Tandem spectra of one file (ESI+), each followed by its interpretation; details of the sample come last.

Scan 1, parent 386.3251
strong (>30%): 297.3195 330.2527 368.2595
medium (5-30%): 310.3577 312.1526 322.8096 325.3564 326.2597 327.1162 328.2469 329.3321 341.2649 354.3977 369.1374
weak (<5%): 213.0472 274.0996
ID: Tentative composition C22H44NO4+. Some main peaks are unassigned, so the spectrum may be mixed. Observed at 9.8 min.

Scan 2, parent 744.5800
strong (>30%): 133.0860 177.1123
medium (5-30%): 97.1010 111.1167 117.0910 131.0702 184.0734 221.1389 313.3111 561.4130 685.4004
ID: [M+NH4]+ of C38H78O12; a weak lead is CCCCCCCCCCCCCCCCOCCOCCOCCOCCOCCOCCOCCOCCOCCOCCOCCO or something close to it. (p = 0.61). Observed at 9.9 min.
Candidates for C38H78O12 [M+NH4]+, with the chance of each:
  CCCCCCCCCCCCCCCCOCCOCCOCCOCCOCCOCCOCCOCCOCCOCCOCCO (0.61)
  none of these (0.39)
Peak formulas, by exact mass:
  m/z 97.1010 C7H13+
  m/z 111.1167 C8H15+
  m/z 117.0910 C6H13O2+
  m/z 131.0702 C6H11O3+
  m/z 133.0860 C6H13O3+
  m/z 177.1123 C8H17O4+
  m/z 221.1389 C10H21O5+
  m/z 313.3111 C20H41O2+

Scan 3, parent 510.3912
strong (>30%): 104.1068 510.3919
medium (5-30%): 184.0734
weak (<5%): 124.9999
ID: Likely the lipid LPC O-18:0 (C26H56NO6P, [M+H]+). (p = 0.76). Observed at 10.0 min.
Peak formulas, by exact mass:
  m/z 104.1068 C5H14NO+
  m/z 124.9999 C2H6O4P+
  m/z 184.0734 C5H15NO4P+
  m/z 510.3919 precursor

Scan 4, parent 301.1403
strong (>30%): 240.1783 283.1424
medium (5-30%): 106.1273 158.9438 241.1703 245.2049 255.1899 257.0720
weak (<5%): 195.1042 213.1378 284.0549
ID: Tentative composition C16H22NaO4+. A better scan would help confirm this. Observed at 10.1 min.

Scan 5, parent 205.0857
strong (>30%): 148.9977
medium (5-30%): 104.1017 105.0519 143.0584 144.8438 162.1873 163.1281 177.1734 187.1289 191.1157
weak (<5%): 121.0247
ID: Tentative composition C12H13O3+. A better scan would help confirm this. Some main peaks are unassigned, so the spectrum may be mixed. Observed at 10.1 min.

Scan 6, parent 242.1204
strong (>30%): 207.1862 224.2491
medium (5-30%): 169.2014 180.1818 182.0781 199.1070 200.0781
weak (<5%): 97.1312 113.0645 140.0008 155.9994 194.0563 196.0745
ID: Tentative composition C12H20NO2S+. A better scan would help confirm this. Some main peaks are unassigned, so the spectrum may be mixed. Observed at 10.2 min.

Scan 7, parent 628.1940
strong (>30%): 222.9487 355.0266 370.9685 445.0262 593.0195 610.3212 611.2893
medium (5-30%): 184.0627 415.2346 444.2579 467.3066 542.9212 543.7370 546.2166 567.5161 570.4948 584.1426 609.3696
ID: Reads as siloxane background ion. A better scan would help confirm this. (p = 0.93). Observed at 10.2 min.

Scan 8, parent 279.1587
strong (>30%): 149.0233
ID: [M+H]+ of C16H22O4; a weak lead is Dibutyl phthalate, CCCCOC(=O)c1ccccc1C(=O)OCCCC or something close to it. Class: Benzene and substituted derivatives. (p = 0.52). Observed at 10.2 min.
Candidates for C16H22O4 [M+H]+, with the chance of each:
  Dibutyl phthalate, CCCCOC(=O)c1ccccc1C(=O)OCCCC (0.52)
  Diisobutyl phthalate, CC(C)COC(=O)c1ccccc1C(=O)OCC(C)C (0.07)
  MEHP, CCCCC(CC)COC(=O)c1ccccc1C(=O)O (0.05)
  none of these (0.36)
Peak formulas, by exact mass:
  m/z 149.0233 C8H5O3+

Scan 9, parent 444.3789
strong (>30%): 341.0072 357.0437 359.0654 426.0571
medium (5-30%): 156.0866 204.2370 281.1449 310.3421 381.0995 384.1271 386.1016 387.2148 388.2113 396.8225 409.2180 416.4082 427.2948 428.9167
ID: Reads as siloxane background ion. A better scan would help confirm this. (p = 0.93). Observed at 10.2 min.

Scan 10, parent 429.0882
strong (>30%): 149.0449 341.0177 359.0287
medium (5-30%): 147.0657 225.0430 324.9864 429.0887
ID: Reads as siloxane background ion. (p = 0.95). Observed at 10.2 min.

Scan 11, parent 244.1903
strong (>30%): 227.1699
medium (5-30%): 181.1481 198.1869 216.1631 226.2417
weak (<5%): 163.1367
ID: Ion formula C13H26NO3+; adduct and structure open. A better scan would help confirm this. Some main peaks are unassigned, so the spectrum may be mixed. Observed at 10.3 min.

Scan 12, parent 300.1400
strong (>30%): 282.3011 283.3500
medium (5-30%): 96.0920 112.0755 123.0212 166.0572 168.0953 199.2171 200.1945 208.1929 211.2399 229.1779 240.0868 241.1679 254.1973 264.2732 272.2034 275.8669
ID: Fragments with one fitting formula: 112.0755 C6H10NO+. Observed at 10.3 min.

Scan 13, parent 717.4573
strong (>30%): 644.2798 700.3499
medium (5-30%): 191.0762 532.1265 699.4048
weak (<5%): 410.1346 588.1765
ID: Tentative composition C42H61N4O6+. A better scan would help confirm this. Some main peaks are unassigned, so the spectrum may be mixed. Observed at 10.5 min.

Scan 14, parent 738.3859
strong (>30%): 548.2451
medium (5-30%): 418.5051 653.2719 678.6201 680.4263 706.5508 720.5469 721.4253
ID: [M+K]+ of C42H57N3O6; best candidate, uncertain: Antioxidant TH-1790, Cc1cc(C(C)(C)C)c(O)c(C)c1Cn1c(=O)n(Cc2c(C)cc(C(C)(C)C)c(O)c2C)c(=O)n(Cc2c(C)cc(C(C)(C)C)c(O)c2C)c1=O. Another ion of the same compound would help confirm this. (p = 0.62). Observed at 10.5 min.
Peak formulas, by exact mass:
  m/z 548.2451 C33H37KN2O3+•

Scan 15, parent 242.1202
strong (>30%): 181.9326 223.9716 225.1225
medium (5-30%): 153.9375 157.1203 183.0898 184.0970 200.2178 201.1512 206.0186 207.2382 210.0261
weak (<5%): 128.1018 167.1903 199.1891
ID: Tentative composition C12H20NO2S+. A better scan would help confirm this. Some main peaks are unassigned, so the spectrum may be mixed. Observed at 10.5 min.

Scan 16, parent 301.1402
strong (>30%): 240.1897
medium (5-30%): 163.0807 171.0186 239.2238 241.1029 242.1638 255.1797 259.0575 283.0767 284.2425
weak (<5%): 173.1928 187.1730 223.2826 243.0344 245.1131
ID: Tentative composition C16H22NaO4+. A better scan would help confirm this. Observed at 10.7 min.

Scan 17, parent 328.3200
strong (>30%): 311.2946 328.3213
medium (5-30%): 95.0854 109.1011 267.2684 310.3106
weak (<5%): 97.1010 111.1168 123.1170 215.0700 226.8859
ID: [M+H]+ of C20H41NO2; probably NAE 18:0, CCCCCCCCCCCCCCCCCC(=O)NCCO or a near isomer. Class: Organonitrogen compounds. (p = 0.70). Observed at 10.8 min.
Candidates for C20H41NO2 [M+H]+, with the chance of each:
  NAE 18:0, CCCCCCCCCCCCCCCCCC(=O)NCCO (0.70)
  none of these (0.30)
Peak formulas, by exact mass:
  m/z 95.0854 C7H11+
  m/z 97.1010 C7H13+
  m/z 109.1011 C8H13+
  m/z 111.1168 C8H15+
  m/z 123.1170 C9H15+
  m/z 267.2684 C18H35O+ (C2H7NO lost)
  m/z 310.3106 C20H40NO+ (H2O lost)
  m/z 311.2946 C20H39O2+ (NH3 lost)
  m/z 328.3213 precursor

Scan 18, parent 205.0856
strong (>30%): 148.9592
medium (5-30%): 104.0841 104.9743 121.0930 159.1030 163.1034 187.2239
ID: Tentative composition C12H13O3+. A better scan would help confirm this. Some main peaks are unassigned, so the spectrum may be mixed. Observed at 10.9 min.

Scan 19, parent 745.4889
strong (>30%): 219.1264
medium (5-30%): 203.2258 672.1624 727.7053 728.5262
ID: Tentative composition C44H65N4O6+. Another ion of the same compound would help confirm this. Observed at 11.0 min.

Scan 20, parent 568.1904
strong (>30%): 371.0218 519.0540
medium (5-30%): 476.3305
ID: Reads as siloxane background ion. A better scan would help confirm this. (p = 0.93). Observed at 11.0 min.

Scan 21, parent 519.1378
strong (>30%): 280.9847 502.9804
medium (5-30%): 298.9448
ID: Reads as siloxane background ion. A better scan would help confirm this. (p = 0.93). Observed at 11.0 min.

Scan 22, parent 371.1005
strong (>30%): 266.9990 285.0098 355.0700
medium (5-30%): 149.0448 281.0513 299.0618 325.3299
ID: Reads as siloxane background ion. A better scan would help confirm this. (p = 0.93). Observed at 11.1 min.

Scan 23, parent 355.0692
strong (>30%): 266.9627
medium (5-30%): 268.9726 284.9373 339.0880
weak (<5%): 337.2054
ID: Reads as siloxane background ion. A better scan would help confirm this. (p = 0.93). Observed at 11.1 min.

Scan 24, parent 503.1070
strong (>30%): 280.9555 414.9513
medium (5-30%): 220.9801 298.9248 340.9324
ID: Tentative composition C19H22Cl2N8NaO3+. A better scan would help confirm this. (p = 0.70). Observed at 11.1 min.
Peak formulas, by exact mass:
  m/z 220.9801 C11H5Cl2N+•

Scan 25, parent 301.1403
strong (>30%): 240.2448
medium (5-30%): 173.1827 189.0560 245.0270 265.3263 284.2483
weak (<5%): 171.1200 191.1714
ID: Ion formula C16H22NaO4+; adduct and structure open. Another ion of the same compound would help confirm this. Observed at 11.2 min.

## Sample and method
Species: Homo sapiens
Acquired on: LTQ Velos ETD
Material: blood plasma
Clinical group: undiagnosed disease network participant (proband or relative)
Method: LC-MS/MS lipidomics, positive mode
Study: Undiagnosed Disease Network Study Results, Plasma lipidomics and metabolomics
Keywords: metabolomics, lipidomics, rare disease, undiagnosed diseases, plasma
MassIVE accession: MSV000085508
